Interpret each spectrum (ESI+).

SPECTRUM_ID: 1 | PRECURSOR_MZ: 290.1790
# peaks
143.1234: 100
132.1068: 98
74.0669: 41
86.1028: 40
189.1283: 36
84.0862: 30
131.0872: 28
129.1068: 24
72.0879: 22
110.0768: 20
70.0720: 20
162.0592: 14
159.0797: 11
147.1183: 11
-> Low-mass fragments fit 147.1183 C11H15+, 131.0872 C10H11+. No formula scored well. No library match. Retention time: 157 s.

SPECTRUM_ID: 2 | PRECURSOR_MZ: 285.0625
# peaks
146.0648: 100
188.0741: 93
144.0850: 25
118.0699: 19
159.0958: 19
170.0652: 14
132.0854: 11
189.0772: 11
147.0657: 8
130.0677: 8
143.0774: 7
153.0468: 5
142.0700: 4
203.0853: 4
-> Tentative composition C11H14N2O5P+. A better scan would help confirm this. Some main peaks are unassigned, so the spectrum may be mixed. Retention time: 79 s.

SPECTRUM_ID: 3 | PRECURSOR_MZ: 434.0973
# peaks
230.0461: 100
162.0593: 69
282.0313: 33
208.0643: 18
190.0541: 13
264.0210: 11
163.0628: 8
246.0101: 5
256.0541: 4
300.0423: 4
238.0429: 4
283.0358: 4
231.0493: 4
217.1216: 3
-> Candidate ion formulas, none certain: C15H21N3O10P+ (score 0.26, explains 95%). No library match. Retention time: 175 s.

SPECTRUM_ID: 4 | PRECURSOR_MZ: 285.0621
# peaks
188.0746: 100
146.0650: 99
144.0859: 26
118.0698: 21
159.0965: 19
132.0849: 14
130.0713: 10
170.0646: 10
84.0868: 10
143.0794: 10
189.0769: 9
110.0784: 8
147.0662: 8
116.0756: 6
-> Tentative composition C11H14N2O5P+. A better scan would help confirm this. Some main peaks are unassigned, so the spectrum may be mixed. Retention time: 68 s.

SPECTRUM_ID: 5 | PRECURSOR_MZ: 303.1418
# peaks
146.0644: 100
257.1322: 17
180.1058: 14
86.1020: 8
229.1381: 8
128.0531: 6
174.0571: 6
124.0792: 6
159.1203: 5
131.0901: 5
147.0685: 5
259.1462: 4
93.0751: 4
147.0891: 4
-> Tentative composition C13H23N2O4S+. A better scan would help confirm this. Confidence 0.57. Retention time: 255 s.
Peak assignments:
  257.1322: C12H21N2O2S+ (loss of CH2O2)
  229.1381: C11H21N2OS+ (loss of C2H2O3)
  180.1058: C7H18NO2S+
  174.0571: C10H8NO2+
  159.1203: C9H19S+
  146.0644: C6H12NOS+
  131.0901: C7H15S+
  128.0531: C6H10NS+

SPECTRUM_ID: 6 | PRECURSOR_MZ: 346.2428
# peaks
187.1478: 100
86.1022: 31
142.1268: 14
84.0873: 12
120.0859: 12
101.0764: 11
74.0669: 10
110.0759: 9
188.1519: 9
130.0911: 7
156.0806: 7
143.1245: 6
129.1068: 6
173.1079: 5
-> Tentative composition C21H32NO3+. A better scan would help confirm this. Confidence 0.67. Retention time: 199 s.
Peak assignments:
  187.1478: C14H19+
  156.0806: C11H10N+

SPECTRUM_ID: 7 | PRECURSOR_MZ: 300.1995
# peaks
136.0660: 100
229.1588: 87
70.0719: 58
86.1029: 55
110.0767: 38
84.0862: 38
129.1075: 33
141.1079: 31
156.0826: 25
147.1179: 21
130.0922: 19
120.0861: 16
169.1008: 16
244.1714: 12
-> Low-mass fragments fit 156.0826 C11H10N+, 147.1179 C11H15+. No formula scored well. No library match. Retention time: 168 s.

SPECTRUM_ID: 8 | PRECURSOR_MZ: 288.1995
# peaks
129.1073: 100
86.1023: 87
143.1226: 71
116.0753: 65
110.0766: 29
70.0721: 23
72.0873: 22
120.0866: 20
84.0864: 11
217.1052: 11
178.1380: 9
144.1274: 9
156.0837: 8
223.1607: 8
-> No formula scored well. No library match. Retention time: 181 s.

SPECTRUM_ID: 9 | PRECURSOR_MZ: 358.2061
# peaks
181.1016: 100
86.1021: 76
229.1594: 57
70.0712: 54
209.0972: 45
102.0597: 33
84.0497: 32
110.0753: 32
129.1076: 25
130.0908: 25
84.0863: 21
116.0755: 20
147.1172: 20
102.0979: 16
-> Tentative composition C21H28NO4+. A better scan would help confirm this. Some main peaks are unassigned, so the spectrum may be mixed. Retention time: 168 s.

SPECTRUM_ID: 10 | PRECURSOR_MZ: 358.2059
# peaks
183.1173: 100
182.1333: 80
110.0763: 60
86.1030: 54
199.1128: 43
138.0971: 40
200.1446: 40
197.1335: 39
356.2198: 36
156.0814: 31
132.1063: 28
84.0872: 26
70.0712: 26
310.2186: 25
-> No formula scored well. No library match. Retention time: 180 s.

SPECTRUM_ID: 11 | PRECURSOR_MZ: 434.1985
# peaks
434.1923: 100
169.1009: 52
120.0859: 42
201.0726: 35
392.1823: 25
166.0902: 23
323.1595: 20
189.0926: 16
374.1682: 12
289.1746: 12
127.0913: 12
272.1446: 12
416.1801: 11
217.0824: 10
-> Mass differences fit C6H10O5 to 272.1446. No formula scored well. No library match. Retention time: 62 s.

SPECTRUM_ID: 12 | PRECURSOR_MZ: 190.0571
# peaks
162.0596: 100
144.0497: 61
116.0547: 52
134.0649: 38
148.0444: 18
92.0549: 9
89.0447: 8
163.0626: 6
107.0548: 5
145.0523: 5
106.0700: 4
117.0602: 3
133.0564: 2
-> Likely aluminium adduct ion: AlC10H11O2+. Confidence 0.58. Retention time: 171 s.

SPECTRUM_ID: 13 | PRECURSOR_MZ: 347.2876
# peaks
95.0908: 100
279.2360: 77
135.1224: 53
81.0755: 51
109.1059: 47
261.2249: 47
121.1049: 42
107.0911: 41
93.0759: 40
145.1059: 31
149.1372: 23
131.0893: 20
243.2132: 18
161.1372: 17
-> No formula scored well. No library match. Retention time: 336 s.

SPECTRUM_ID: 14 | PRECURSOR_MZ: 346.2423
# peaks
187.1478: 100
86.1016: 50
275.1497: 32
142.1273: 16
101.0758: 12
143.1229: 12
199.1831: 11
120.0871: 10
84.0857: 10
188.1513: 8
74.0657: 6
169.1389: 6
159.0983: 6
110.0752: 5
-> Tentative composition C21H32NO3+. A better scan would help confirm this. Retention time: 204 s.

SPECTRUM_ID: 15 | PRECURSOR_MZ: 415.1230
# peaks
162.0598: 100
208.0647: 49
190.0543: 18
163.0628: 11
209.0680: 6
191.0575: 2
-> Candidate ion formulas, none certain: C14H27N2O8S2+ (score 0.20, explains 100%). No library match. Retention time: 172 s.

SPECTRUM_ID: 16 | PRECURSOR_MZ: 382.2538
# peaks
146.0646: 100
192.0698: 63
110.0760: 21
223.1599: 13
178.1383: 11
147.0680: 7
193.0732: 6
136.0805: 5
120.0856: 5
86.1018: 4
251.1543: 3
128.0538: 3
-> Candidate ion formulas, none certain: C20H36N3O2S+ (score 0.14, explains 72%). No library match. Retention time: 190 s.

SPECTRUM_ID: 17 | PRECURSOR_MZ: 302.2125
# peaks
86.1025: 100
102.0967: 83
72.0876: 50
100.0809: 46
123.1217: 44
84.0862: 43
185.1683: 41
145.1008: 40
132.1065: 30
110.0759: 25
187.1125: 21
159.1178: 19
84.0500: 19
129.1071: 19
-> Low-mass fragments fit 159.1178 C12H15+. No formula scored well. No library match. Retention time: 156 s.

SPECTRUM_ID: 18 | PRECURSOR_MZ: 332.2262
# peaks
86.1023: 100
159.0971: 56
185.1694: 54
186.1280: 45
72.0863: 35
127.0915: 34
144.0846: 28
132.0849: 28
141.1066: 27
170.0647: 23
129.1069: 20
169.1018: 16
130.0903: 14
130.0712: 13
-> No formula scored well. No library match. Retention time: 153 s.

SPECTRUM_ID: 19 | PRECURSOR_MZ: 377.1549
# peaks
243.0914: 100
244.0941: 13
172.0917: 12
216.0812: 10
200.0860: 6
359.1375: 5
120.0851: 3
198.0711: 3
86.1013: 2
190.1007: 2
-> Candidate ion formulas, none certain: C19H25N2O4S+ (score 0.40, explains 86%). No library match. Retention time: 195 s.

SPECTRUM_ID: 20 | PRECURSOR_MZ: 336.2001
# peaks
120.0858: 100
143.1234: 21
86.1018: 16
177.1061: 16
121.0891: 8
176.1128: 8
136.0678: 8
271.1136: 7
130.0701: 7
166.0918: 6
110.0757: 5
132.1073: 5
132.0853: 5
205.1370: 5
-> Candidate ion formulas, none certain: C19H30NO2S+ (score 0.11, explains 48%). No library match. Retention time: 219 s.

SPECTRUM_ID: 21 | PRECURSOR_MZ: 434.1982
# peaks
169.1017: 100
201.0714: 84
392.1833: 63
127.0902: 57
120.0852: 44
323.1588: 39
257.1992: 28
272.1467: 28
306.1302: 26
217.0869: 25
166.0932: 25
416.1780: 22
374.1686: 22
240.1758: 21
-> Mass differences fit C6H10O5 to 272.1467. No formula scored well. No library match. Retention time: 65 s.

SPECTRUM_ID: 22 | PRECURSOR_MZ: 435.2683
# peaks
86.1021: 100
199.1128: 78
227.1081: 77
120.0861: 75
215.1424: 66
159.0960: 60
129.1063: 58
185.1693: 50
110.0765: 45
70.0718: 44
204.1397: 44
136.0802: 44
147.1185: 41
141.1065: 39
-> Low-mass fragments fit 147.1185 C11H15+. No formula scored well. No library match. Retention time: 201 s.

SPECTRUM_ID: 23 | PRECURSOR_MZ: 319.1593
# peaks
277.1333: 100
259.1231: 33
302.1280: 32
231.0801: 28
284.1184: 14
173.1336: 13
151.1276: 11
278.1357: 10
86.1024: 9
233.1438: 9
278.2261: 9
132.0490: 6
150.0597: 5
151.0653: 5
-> Likely metal adduct ion. Confidence 0.55. Retention time: 178 s.

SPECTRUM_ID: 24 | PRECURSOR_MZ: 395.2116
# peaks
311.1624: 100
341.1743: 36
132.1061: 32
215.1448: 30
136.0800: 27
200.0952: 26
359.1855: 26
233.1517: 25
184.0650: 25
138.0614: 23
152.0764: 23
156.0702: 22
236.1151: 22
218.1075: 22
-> Likely calcium adduct ion: CaC15H37N3O4S+. Confidence 0.63. Retention time: 124 s.

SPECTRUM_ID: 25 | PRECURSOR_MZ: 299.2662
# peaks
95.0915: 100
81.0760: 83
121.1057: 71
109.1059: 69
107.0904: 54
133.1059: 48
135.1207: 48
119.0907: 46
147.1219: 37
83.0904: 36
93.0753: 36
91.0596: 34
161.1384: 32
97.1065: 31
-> No formula scored well. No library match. Retention time: 341 s.

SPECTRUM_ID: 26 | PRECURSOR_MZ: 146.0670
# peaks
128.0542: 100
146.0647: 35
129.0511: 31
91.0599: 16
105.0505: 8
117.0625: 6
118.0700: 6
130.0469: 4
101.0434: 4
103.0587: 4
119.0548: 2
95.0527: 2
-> C6H12NOS+; most likely C6H11NOS as [M+H]+. No structure assigned. Confidence 0.88. Retention time: 191 s.
Peak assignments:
  146.0647: C6H12NOS+ (precursor)
  128.0542: C6H10NS+ (loss of H2O)
  118.0700: C5H12NS+ (loss of CO)

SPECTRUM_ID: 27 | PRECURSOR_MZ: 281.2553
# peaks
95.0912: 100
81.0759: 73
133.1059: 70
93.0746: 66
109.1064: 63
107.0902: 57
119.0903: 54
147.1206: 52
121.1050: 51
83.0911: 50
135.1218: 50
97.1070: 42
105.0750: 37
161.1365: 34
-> No formula scored well. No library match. Retention time: 341 s.

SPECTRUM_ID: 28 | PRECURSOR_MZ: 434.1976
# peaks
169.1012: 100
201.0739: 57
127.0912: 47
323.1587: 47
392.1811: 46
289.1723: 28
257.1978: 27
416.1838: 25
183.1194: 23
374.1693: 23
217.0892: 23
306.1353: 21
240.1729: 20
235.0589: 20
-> No formula scored well. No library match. Retention time: 66 s.

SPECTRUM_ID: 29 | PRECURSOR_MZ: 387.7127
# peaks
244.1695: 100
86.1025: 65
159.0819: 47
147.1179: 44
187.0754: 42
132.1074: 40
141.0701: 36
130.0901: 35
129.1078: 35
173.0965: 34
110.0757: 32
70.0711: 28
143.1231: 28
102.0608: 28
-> Low-mass fragments fit 147.1179 C11H15+. No formula scored well. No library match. Retention time: 165 s.

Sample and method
Species: Mus musculus
Instrument: impact
Run details: infection phase: post; latitude and longitude as deposited: 32.84 N, 117.26 W; extract: 50% methanol; treatment: Trypanosoma cruzi infection (CL+Luc); time: day 17 post-infection; health: Chagas disease (infected); material: feces; method: LC-MS C18 positive ESI, maXis Impact
Tags: Chagas, fecal, Trypanosoma cruzi
